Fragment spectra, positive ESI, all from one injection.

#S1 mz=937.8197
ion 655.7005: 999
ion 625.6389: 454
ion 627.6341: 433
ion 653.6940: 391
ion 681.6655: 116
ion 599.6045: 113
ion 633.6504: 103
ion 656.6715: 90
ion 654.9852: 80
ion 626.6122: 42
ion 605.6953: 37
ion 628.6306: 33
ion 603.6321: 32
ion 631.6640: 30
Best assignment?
Ion formula C59H110NaO6+; adduct and structure open. A better scan would help confirm this. RT 29.4 min.

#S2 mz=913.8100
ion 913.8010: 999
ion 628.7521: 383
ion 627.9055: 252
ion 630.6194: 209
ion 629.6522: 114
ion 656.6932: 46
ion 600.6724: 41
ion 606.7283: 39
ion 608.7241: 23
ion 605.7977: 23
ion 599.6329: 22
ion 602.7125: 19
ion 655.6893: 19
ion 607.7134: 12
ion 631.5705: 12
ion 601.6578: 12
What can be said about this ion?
Ion formula probably C57H108NaO6+. The selected precursor is its M+2 isotope peak. RT 29.4 min.

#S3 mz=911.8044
ion 911.8077: 999 <C57H108NaO6+ precursor>
ion 627.5344: 201 <C39H72NaO4+>
ion 605.5529: 191 <C39H73O4+>
ion 607.5674: 105
ion 629.5495: 94
ion 628.5386: 84
ion 606.5567: 77
ion 608.5723: 40
ion 630.5541: 35
ion 655.5660: 27 <C41H76NaO4+>
ion 633.5836: 23
ion 579.5366: 18 <C37H71O4+>
ion 599.5034: 17 <C37H68NaO4+>
ion 95.0856: 17 <C7H11+>
ion 265.2536: 15 <C18H33O+>
ion 577.5215: 15 <C37H69O4+>
ion 601.5191: 14
ion 109.1015: 14 <C8H13+>
ion 267.2693: 13 <C18H35O+>
ion 656.5706: 11
ion 634.5876: 11
ion 97.1012: 11 <C7H13+>
ion 123.1172: 8 <C9H15+>
ion 600.5088: 8
ion 111.1171: 7
ion 578.5251: 6
ion 609.5748: 6
Which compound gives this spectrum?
Ion C57H108NaO6+, likely [M+Na]+ of C57H108O6; structure open. Class: Glycerolipids. Confidence 0.87. RT 29.4 min.

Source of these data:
Organism or sample type: Homo sapiens
Instrument: LTQ Velos ETD
Preparation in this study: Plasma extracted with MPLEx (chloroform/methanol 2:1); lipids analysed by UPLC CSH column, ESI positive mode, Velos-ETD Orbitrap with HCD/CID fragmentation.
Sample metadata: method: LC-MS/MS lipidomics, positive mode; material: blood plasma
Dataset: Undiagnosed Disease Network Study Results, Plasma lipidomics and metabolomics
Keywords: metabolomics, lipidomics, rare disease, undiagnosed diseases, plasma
